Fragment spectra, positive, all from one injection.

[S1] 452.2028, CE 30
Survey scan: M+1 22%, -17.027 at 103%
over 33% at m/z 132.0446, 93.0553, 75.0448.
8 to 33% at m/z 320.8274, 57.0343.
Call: Likely formula C21H26N2O8 ([M+NH4]+, ion C21H30N3O8+). A better scan would help confirm this. (p = 0.88). RT 1499 s.
Assigned peaks: 132.0446: C8H6NO+ | 93.0553: C3H9O3+ | 75.0448: C3H7O2+ | 57.0343: C3H5O+
Chance of each structure for C21H26N2O8 [M+NH4]+: O=C(Nc1ccc(Cc2ccc(NC(=O)OCC(O)CO)cc2)cc1)OCC(O)CO (in silico) (17%) | O=C(Nc1ccc(Cc2ccc(NC(=O)OC(CO)CO)cc2)cc1)OC(CO)CO (5%) | other (78%)

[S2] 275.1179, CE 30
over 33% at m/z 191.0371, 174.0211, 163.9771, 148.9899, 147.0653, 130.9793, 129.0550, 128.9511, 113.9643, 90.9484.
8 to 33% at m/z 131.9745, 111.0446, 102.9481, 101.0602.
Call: Probably not a sample metabolite as such: iron adduct ion, FeC11H25NO3+. (p = 0.91). RT 1475 s.

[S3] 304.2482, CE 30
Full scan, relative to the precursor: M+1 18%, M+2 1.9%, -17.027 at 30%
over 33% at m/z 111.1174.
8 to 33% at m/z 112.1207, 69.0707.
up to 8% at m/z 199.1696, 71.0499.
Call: Likely 2,2,4-Trimethyl-1,3-pentadienol diisobutyrate, CC(C)C(=O)OCC(C)(C)C(OC(=O)C(C)C)C(C)C (C16H30O4, [M+NH4]+). Class: Carboxylic acids and derivatives. (p = 0.87). RT 1521 s.
Assigned peaks: 199.1696: C12H23O2+ | 111.1174: C8H15+ | 69.0707: C5H9+
Chance of each structure for C16H30O4 [M+NH4]+: 2,2,4-Trimethyl-1,3-pentadienol diisobutyrate, CC(C)C(=O)OCC(C)(C)C(OC(=O)C(C)C)C(C)C (87%) | (3-butanoyloxy-2,2,4-trimethylpentyl) butanoate, CCCC(=O)OCC(C)(C)C(OC(=O)CCC)C(C)C (4%) | other (9%)

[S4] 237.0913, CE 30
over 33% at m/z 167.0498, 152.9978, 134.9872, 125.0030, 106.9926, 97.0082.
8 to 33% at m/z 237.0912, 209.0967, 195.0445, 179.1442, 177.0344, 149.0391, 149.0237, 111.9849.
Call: Formula: undetermined. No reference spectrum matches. The spectrum may be mixed. RT 1486 s.

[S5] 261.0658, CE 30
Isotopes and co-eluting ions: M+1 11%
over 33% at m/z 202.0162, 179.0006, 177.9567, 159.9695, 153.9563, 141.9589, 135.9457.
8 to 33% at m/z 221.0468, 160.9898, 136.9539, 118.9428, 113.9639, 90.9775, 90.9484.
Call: Probably not a sample metabolite as such: iron adduct ion, FeC9H19NO4+. (p = 0.83). RT 1508 s.

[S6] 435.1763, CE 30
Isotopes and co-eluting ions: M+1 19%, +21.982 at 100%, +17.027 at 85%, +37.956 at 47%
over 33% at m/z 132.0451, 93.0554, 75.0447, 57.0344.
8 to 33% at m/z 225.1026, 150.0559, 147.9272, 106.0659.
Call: Best ion formula, uncertain: C21H27N2O8+. (p = 0.63). RT 1483 s.
Assigned peaks: 225.1026: C14H13N2O+ | 150.0559: C8H8NO2+ | 132.0451: C8H6NO+ | 106.0659: C7H8N+ | 93.0554: C3H9O3+ | 75.0447: C3H7O2+ | 57.0344: C3H5O+
Chance of each structure for C21H26N2O8 [M+H]+: O=C(Nc1ccc(Cc2ccc(NC(=O)OCC(O)CO)cc2)cc1)OCC(O)CO (in silico) (18%) | other (82%)

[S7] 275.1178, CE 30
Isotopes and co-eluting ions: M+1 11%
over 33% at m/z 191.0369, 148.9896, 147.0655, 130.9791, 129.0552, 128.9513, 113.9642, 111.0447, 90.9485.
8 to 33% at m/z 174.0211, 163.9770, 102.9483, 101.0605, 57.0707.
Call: Probably not a sample metabolite as such: iron adduct ion, FeC11H25NO3+. (p = 0.91). RT 1491 s.

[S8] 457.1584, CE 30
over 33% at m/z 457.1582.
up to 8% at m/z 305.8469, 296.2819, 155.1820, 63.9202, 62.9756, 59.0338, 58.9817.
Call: Best ion formula, uncertain: C21H26N2NaO8+. Another ion of the same compound would help confirm this. The spectrum may be mixed. RT 1528 s.

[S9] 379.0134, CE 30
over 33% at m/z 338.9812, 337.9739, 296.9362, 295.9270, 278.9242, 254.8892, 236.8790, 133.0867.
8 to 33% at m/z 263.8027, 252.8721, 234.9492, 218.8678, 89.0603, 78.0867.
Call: Reads as inorganic or metal-containing ion. (p = 0.80). RT 1493 s.

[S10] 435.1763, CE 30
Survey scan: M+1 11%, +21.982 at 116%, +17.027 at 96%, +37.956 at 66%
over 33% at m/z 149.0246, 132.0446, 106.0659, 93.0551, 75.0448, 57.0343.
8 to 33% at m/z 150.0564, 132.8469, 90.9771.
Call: Best ion formula, uncertain: C21H27N2O8+. (p = 0.63). RT 1520 s.
Assigned peaks: 150.0564: C8H8NO2+ | 149.0246: C8H5O3+ | 132.0446: C8H6NO+ | 106.0659: C7H8N+ | 93.0551: C3H9O3+ | 75.0448: C3H7O2+ | 57.0343: C3H5O+
Chance of each structure for C21H26N2O8 [M+H]+: O=C(Nc1ccc(Cc2ccc(NC(=O)OCC(O)CO)cc2)cc1)OCC(O)CO (in silico) (18%) | other (82%)

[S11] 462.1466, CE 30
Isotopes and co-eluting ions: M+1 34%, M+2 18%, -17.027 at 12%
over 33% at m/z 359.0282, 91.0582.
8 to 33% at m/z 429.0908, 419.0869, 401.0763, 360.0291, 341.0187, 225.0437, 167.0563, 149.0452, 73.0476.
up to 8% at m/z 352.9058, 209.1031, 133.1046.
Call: Reads as siloxane background ion. (p = 0.95). RT 1491 s.

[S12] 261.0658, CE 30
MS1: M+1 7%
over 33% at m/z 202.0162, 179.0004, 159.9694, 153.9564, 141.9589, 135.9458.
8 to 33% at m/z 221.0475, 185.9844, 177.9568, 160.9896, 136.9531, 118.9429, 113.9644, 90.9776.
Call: Probably not a sample metabolite as such: iron adduct ion, FeC9H19NO4+. (p = 0.83). RT 1491 s.

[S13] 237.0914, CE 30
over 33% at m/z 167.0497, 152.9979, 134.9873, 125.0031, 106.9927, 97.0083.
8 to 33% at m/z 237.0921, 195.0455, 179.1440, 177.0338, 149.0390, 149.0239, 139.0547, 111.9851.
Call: Formula: undetermined. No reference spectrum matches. The spectrum may be mixed. RT 1526 s.

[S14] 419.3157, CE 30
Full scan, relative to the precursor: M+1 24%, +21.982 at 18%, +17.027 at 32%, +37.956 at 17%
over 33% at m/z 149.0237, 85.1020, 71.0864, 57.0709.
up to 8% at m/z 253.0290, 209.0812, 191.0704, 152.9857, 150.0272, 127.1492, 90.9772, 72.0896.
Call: Likely formula C26H42O4 ([M+H]+, ion C26H43O4+). (p = 0.97). RT 1512 s.
Assigned peaks: 209.0812: C11H13O4+ | 191.0704: C11H11O3+ | 149.0237: C8H5O3+ | 85.1020: C6H13+ | 71.0864: C5H11+ | 57.0709: C4H9+
Chance of each structure for C26H42O4 [M+H]+: Diisononyl phthalate, CC(C)CCCCCCOC(=O)c1ccccc1C(=O)OCCCCCCC(C)C (30%) | Bis(3,5,5-trimethylhexyl) phthalate, CC(CCOC(=O)c1ccccc1C(=O)OCCC(C)CC(C)(C)C)CC(C)(C)C (5%) | bis(2,4-dimethylheptyl) benzene-1,2-dicarboxylate, CCCC(C)CC(C)COC(=O)c1ccccc1C(=O)OCC(C)CC(C)CCC (3%) | other (62%)

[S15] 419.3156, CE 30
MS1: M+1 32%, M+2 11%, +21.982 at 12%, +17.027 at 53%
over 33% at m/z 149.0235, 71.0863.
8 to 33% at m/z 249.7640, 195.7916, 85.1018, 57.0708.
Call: Likely formula C26H42O4 ([M+H]+, ion C26H43O4+). (p = 0.97). RT 1495 s.
Assigned peaks: 149.0235: C8H5O3+ | 85.1018: C6H13+ | 71.0863: C5H11+ | 57.0708: C4H9+
Chance of each structure for C26H42O4 [M+H]+: Diisononyl phthalate, CC(C)CCCCCCOC(=O)c1ccccc1C(=O)OCCCCCCC(C)C (30%) | Bis(3,5,5-trimethylhexyl) phthalate, CC(CCOC(=O)c1ccccc1C(=O)OCCC(C)CC(C)(C)C)CC(C)(C)C (5%) | bis(2,4-dimethylheptyl) benzene-1,2-dicarboxylate, CCCC(C)CC(C)COC(=O)c1ccccc1C(=O)OCC(C)CC(C)CCC (3%) | other (62%)

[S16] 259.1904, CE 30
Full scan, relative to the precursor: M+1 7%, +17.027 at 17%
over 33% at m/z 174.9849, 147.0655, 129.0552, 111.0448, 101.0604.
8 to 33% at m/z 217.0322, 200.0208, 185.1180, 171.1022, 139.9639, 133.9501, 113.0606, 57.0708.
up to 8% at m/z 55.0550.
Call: Tentatively dibutyladipate, CCCCOC(=O)CCCCC(=O)OCCCC (C14H26O4, [M+H]+). (p = 0.54). RT 1459 s.
Assigned peaks: 185.1180: C10H17O3+ loss of C4H10O | 171.1022: C9H15O3+ loss of C5H12O | 147.0655: C6H11O4+ | 129.0552: C6H9O3+ | 113.0606: C6H9O2+ | 111.0448: C6H7O2+ | 101.0604: C5H9O2+ | 57.0708: C4H9+ | 55.0550: C4H7+
Chance of each structure for C14H26O4 [M+H]+: dibutyladipate, CCCCOC(=O)CCCCC(=O)OCCCC (54%) | Diisobutyl adipate, CC(C)COC(=O)CCCCC(=O)OCC(C)C (19%) | other (27%)

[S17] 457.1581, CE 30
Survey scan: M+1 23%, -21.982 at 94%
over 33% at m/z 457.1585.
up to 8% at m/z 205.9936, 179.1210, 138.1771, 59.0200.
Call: Ion formula C21H26N2NaO8+; adduct and structure open. Another ion of the same compound would help confirm this. RT 1493 s.

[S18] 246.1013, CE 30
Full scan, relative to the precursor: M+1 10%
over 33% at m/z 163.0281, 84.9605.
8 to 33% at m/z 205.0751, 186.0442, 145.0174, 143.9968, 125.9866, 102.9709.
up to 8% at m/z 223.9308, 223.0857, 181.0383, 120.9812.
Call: Probably not a sample metabolite as such: calcium adduct ion, CaC9H20NO4+. (p = 0.85). RT 1477 s.

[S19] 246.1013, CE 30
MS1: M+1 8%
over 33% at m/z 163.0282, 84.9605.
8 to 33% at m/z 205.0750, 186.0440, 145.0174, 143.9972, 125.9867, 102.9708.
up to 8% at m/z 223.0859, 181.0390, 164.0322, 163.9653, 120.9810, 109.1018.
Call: Probably not a sample metabolite as such: calcium adduct ion, CaC9H20NO4+. (p = 0.85). RT 1512 s.

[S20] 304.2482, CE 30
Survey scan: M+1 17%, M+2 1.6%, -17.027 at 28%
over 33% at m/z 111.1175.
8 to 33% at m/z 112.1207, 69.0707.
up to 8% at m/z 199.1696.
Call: Likely 2,2,4-Trimethyl-1,3-pentadienol diisobutyrate, CC(C)C(=O)OCC(C)(C)C(OC(=O)C(C)C)C(C)C (C16H30O4, [M+NH4]+). (p = 0.87). RT 1488 s.
Assigned peaks: 199.1696: C12H23O2+ | 111.1175: C8H15+ | 69.0707: C5H9+
Chance of each structure for C16H30O4 [M+NH4]+: 2,2,4-Trimethyl-1,3-pentadienol diisobutyrate, CC(C)C(=O)OCC(C)(C)C(OC(=O)C(C)C)C(C)C (87%) | (3-butanoyloxy-2,2,4-trimethylpentyl) butanoate, CCCC(=O)OCC(C)(C)C(OC(=O)CCC)C(C)C (4%) | other (9%)

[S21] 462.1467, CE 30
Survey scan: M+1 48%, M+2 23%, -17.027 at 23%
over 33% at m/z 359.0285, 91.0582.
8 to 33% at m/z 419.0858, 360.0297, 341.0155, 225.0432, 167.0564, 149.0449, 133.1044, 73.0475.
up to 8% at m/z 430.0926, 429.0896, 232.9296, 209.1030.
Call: Reads as siloxane background ion. (p = 0.95). RT 1474 s.

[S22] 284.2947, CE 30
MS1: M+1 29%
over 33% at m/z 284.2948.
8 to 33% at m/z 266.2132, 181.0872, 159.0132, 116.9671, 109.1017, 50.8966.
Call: Best ion formula, uncertain: C18H38NO+. RT 1507 s.

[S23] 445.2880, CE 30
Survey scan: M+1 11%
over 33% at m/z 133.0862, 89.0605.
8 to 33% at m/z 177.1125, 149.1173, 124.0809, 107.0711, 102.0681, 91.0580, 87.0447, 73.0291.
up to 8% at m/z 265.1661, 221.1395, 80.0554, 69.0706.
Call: Formula: undetermined. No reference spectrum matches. RT 1461 s.

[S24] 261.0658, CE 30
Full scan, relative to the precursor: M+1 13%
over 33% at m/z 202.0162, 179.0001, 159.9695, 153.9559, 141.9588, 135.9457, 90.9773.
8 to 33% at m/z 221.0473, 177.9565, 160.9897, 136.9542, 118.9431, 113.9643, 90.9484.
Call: Probably not a sample metabolite as such: iron adduct ion, FeC9H19NO4+. (p = 0.83). RT 1457 s.

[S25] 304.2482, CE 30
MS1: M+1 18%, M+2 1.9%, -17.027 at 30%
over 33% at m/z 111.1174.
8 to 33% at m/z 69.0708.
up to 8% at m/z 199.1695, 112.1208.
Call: Likely 2,2,4-Trimethyl-1,3-pentadienol diisobutyrate, CC(C)C(=O)OCC(C)(C)C(OC(=O)C(C)C)C(C)C (C16H30O4, [M+NH4]+). (p = 0.87). RT 1505 s.
Assigned peaks: 199.1695: C12H23O2+ | 111.1174: C8H15+ | 69.0708: C5H9+
Chance of each structure for C16H30O4 [M+NH4]+: 2,2,4-Trimethyl-1,3-pentadienol diisobutyrate, CC(C)C(=O)OCC(C)(C)C(OC(=O)C(C)C)C(C)C (87%) | (3-butanoyloxy-2,2,4-trimethylpentyl) butanoate, CCCC(=O)OCC(C)(C)C(OC(=O)CCC)C(C)C (4%) | other (9%)

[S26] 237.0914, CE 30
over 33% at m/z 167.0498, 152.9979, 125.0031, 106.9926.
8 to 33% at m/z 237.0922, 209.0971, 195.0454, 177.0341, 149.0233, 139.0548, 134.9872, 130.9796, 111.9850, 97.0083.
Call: Formula: undetermined. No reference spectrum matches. The spectrum may be mixed. RT 1469 s.

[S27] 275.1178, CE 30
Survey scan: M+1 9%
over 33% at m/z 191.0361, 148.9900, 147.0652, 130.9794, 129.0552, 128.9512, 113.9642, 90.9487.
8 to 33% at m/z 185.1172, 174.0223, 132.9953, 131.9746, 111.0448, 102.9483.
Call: Probably not a sample metabolite as such: iron adduct ion, FeC11H25NO3+. (p = 0.91). RT 1526 s.

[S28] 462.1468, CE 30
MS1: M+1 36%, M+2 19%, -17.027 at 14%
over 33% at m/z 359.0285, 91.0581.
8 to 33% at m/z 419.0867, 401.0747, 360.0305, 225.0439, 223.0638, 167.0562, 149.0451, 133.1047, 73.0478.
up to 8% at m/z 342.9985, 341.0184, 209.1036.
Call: Reads as siloxane background ion. (p = 0.95). RT 1508 s.

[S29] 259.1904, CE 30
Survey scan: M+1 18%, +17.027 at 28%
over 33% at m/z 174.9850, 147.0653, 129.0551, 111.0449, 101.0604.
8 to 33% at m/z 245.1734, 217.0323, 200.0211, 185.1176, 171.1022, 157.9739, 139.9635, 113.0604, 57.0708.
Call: Tentatively dibutyladipate, CCCCOC(=O)CCCCC(=O)OCCCC (C14H26O4, [M+H]+). (p = 0.54). RT 1493 s.
Assigned peaks: 185.1176: C10H17O3+ loss of C4H10O | 171.1022: C9H15O3+ loss of C5H12O | 147.0653: C6H11O4+ | 129.0551: C6H9O3+ | 113.0604: C6H9O2+ | 111.0449: C6H7O2+ | 101.0604: C5H9O2+ | 57.0708: C4H9+
Chance of each structure for C14H26O4 [M+H]+: dibutyladipate, CCCCOC(=O)CCCCC(=O)OCCCC (54%) | Diisobutyl adipate, CC(C)COC(=O)CCCCC(=O)OCC(C)C (19%) | other (27%)

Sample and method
Source given for the study: Reticulitermes speratus
Acquired on: Q Exactive
Run details: organism: Reticulitermes speratus; isolate: PKMC_MT552; sex: male; tissue: Primary king midgut content
